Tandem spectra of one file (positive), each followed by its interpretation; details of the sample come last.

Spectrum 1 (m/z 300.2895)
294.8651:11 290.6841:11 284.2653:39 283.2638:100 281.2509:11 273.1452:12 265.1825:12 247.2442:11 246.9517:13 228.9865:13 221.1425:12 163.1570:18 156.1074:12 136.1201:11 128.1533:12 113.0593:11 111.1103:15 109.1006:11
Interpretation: Composition C18H38NO2+; not identified further. Much of the strong signal is not assigned to this ion. RT 8.8 min.

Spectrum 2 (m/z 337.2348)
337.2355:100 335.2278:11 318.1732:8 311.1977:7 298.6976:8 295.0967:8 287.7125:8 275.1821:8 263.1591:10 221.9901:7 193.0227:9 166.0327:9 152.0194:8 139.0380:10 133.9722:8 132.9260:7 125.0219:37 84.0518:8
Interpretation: Composition C18H34NaO4+; not identified further. This ion alone may not settle the call. RT 8.8 min.

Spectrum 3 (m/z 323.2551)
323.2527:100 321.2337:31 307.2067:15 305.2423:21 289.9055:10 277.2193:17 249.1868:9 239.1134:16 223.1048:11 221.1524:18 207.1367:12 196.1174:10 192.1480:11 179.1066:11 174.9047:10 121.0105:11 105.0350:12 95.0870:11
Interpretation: Not annotated. RT 8.8 min.

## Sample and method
Acquired on: maXis
Study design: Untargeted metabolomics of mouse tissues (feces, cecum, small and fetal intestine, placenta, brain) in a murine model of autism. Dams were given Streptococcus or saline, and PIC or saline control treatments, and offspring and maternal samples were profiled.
Run type: blank
Data set: CalTech murine model autism study
Tags: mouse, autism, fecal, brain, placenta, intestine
